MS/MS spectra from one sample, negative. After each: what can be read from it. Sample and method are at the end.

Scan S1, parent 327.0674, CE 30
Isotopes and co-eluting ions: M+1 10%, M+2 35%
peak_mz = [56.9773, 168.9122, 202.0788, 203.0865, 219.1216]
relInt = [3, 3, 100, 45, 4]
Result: Ranked ion formulas (unconfirmed): C18H12FO5- (score 0.84, explains 75%). The first would be C18H13FO5 as [M-H]-. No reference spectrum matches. Retention 1.8 min.

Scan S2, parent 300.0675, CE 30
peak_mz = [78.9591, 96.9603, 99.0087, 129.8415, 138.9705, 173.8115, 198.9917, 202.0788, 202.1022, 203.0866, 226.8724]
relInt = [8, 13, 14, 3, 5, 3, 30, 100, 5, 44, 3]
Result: By mass alone: 99.0087 C4H3O3-. Ranked ion formulas (unconfirmed): C12H16ClN3O2P- (score 0.35, explains 52%). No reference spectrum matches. The spectrum may be mixed. Retention 1.8 min.

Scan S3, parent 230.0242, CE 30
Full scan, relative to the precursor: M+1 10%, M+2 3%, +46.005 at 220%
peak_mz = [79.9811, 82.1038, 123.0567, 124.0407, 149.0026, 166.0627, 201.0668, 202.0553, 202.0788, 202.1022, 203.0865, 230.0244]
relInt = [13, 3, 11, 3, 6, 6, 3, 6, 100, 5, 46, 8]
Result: The ion is C7H8N3O4S-. Some main peaks are unassigned, so the spectrum may be mixed. Retention 1.8 min.

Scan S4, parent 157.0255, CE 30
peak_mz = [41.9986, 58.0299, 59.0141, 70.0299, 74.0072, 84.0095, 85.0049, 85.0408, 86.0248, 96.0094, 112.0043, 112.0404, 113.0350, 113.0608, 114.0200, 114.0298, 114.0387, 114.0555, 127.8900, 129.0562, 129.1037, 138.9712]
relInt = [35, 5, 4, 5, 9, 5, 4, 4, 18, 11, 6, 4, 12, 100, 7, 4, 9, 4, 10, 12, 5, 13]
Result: By mass alone: 114.0200 C4H4NO3-, 112.0043 C4H2NO3-, 96.0094 C4H2NO2-, 86.0248 C3H4NO2-, 84.0095 C3H2NO2-, 58.0299 C2H4NO-. No confident formula. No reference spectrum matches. The spectrum may be mixed. Retention 1.8 min.

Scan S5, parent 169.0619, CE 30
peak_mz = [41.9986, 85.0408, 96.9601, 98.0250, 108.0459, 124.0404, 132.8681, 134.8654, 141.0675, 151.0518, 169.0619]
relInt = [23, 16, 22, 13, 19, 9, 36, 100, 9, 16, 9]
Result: Best ion formula, uncertain: C7H9N2O3-. Some main peaks are unassigned, so the spectrum may be mixed. The spectrum may be mixed. Retention 1.8 min.

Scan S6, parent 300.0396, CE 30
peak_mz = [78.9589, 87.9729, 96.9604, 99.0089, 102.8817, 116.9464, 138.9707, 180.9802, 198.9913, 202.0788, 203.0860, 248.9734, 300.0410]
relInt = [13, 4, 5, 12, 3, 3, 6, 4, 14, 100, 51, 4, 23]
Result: The ion is C8H14NO9S-. Some main peaks are unassigned, so the spectrum may be mixed. The spectrum may be mixed. Retention 1.8 min.

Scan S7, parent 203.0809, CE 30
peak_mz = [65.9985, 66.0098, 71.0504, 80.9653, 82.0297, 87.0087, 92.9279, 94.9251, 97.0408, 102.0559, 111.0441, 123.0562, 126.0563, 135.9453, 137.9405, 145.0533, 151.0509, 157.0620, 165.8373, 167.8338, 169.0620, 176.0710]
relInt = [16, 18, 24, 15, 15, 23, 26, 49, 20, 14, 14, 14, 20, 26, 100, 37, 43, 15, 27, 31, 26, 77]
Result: Neutral losses: HCN to 176.0710. By mass alone: 151.0509 C7H7N2O2-, 126.0563 C6H8NO2-, 123.0562 C6H7N2O-, 102.0559 C4H8NO2-, 97.0408 C4H5N2O-, 82.0297 C4H4NO-, 71.0504 C4H7O-. No confident formula. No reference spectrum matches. The spectrum may be mixed. Retention 1.8 min.

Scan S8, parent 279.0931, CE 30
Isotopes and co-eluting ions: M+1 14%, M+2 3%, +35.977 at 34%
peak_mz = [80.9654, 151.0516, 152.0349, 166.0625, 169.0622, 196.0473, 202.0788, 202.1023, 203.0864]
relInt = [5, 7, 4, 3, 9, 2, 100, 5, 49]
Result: Ranked ion formulas (unconfirmed): C20H11N2- (score 0.14, explains 52%). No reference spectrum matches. Retention 1.8 min.

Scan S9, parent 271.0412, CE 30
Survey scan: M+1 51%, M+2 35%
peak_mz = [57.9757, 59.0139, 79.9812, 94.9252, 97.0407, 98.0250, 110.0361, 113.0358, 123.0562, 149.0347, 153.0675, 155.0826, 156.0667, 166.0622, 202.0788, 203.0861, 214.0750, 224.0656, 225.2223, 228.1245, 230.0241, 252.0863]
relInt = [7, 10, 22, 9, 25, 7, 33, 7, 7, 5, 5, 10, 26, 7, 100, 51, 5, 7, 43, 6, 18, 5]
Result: By mass alone: 156.0667 C7H10NO3-, 113.0358 C4H5N2O2-, 98.0250 C4H4NO2-, 97.0407 C4H5N2O-, 59.0139 C2H3O2-. No confident formula. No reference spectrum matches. Retention 1.8 min.

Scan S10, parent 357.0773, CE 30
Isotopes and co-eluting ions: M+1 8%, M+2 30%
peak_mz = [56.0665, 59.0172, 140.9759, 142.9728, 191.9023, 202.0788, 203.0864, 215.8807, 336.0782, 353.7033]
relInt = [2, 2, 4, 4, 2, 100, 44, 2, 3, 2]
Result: Ranked ion formulas (unconfirmed): C22H13O5- (score 0.71, explains 56%). The first would be C22H14O5 as [M-H]-. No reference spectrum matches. Retention 1.8 min.

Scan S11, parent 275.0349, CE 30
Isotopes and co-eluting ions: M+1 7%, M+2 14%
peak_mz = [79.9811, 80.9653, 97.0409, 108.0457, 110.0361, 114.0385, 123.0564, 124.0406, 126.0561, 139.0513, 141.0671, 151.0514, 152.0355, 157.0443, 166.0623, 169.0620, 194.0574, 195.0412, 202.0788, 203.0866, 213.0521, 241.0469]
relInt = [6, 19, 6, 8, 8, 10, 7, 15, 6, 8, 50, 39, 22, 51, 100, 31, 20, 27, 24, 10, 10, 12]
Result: Neutral losses: H2S to 241.0469. By mass alone: 169.0620 C7H9N2O3-, 141.0671 C6H9N2O2-, 139.0513 C6H7N2O2-, 126.0561 C6H8NO2-, 124.0406 C6H6NO2-, 123.0564 C6H7N2O-, 110.0361 C4H4N3O-, 108.0457 C6H6NO-, 97.0409 C4H5N2O-. No confident formula. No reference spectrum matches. Retention 1.8 min.

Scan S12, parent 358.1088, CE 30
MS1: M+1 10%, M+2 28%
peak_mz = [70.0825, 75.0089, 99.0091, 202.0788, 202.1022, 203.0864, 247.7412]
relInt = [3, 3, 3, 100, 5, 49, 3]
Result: Ranked ion formulas (unconfirmed): C22H16NO4- (score 0.89, explains 78%). The first would be C22H17NO4 as [M-H]-. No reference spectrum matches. Retention 1.8 min.

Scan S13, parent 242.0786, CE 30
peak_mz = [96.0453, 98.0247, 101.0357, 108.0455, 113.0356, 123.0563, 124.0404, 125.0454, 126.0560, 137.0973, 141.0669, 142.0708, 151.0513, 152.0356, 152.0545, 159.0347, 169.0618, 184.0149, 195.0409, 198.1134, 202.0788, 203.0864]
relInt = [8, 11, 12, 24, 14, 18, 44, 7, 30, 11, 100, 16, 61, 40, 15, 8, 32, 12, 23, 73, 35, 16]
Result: Best ion formula, uncertain: C9H12N3O5-. (p = 0.82) The spectrum may be mixed. Retention 1.8 min.
Fragment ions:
96.0453 C5H6NO-
98.0247 C4H4NO2-
101.0357 C3H5N2O2-
108.0455 C6H6NO-
113.0356 C4H5N2O2-
123.0563 C6H7N2O-
124.0404 C6H6NO2-
126.0560 C6H8NO2-
141.0669 C6H9N2O2-
151.0513 C7H7N2O2- loss of C2H5NO3
152.0356 C7H6NO3- loss of C2H6N2O2
169.0618 C7H9N2O3- loss of C2H3NO2
195.0409 C8H7N2O4- loss of CH5NO

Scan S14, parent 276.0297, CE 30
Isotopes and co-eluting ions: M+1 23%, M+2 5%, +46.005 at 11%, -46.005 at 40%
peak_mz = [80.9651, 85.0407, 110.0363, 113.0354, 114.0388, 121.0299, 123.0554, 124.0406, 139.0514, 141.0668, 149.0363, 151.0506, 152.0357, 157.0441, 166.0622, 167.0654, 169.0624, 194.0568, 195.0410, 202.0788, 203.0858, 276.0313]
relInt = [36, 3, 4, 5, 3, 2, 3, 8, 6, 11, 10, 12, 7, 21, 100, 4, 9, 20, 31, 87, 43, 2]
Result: Best ion formula, uncertain: C8H10N3O6S-. (p = 0.75). Retention 1.8 min.
Fragment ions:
80.9651 HO3S-
113.0354 C4H5N2O2-
124.0406 C6H6NO2-
139.0514 C6H7N2O2-
141.0668 C6H9N2O2-
149.0363 C7H5N2O2-
151.0506 C7H7N2O2-
152.0357 C7H6NO3-
157.0441 C6H9N2OS-
166.0622 C7H8N3O2-
169.0624 C7H9N2O3-
194.0568 C8H8N3O3- loss of H2O3S
195.0410 C8H7N2O4- loss of H3NO2S
276.0313 C8H10N3O6S- precursor

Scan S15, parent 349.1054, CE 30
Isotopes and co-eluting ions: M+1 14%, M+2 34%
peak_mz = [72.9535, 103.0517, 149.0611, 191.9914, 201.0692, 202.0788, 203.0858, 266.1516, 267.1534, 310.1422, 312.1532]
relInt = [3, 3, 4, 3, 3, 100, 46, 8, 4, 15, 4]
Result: Ranked ion formulas (unconfirmed): C17H21N2O2S2- (score 0.14, explains 61%). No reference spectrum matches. Retention 1.8 min.

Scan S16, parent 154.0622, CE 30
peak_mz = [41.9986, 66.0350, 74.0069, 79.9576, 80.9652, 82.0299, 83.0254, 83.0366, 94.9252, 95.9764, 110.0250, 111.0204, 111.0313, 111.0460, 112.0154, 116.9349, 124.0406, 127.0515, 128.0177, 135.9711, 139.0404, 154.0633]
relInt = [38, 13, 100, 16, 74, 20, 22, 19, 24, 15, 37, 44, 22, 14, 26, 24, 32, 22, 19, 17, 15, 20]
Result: The ion is C6H8N3O2-. The spectrum may be mixed. Retention 1.8 min.

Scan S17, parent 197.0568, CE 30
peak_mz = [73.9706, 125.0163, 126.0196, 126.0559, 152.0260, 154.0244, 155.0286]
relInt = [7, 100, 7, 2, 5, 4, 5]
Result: Best ion formula, uncertain: C8H9N2O4-. Another ion of the same compound would help confirm this. Some main peaks are unassigned, so the spectrum may be mixed. The spectrum may be mixed. Retention 1.8 min.

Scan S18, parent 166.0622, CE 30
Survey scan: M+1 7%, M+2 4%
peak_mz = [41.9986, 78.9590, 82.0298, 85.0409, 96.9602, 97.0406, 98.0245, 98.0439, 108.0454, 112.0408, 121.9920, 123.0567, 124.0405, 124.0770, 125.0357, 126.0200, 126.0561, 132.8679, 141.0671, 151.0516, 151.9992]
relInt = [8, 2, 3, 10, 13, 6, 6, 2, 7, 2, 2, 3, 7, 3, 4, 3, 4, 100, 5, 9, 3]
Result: The ion is C7H8N3O2-. This scan alone may not settle the call. Some main peaks are unassigned, so the spectrum may be mixed. Retention 1.8 min.

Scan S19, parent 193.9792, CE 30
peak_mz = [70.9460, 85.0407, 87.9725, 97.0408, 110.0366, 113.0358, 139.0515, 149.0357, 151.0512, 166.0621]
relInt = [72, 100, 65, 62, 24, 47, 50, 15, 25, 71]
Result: No confident formula. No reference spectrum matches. The spectrum may be mixed. Retention 1.8 min.

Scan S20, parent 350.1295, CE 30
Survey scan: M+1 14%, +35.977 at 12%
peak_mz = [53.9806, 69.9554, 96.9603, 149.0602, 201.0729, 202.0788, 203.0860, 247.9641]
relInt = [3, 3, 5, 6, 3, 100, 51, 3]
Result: Ranked ion formulas (unconfirmed): C23H16N3O- (score 0.20, explains 60%). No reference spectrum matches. Retention 1.8 min.

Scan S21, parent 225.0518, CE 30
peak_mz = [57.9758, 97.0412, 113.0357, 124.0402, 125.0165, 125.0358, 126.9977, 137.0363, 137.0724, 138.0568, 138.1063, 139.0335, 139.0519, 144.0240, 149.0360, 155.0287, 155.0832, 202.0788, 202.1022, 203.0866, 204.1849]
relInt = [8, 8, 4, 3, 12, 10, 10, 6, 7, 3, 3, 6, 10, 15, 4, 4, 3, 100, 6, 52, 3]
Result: By mass alone: 137.0724 C7H9N2O-, 125.0358 C5H5N2O2-, 97.0412 C4H5N2O-. No confident formula. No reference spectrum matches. The spectrum may be mixed. Retention 1.9 min.

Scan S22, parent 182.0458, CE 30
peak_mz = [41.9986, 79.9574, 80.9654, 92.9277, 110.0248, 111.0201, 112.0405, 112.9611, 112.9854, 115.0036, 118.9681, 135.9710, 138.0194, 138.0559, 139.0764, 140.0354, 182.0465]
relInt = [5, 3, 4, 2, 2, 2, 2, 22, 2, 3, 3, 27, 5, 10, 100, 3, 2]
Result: Best ion formula, uncertain: C8H8NO4-. Some main peaks are unassigned, so the spectrum may be mixed. The spectrum may be mixed. Retention 1.9 min.

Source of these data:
Instrument: Thermo Orbitrap Exploris 120
Run details: run type: pooled QC; material: Tumor cells; chromatography: HILIC; ACQUITY UPLC BEH Amide (150 x 2.1 mm, 1.7 μm)
Dataset: Comparative Untargeted Metabolomics of TIGAR-Knockout and Control HT29 CL.16E Cells
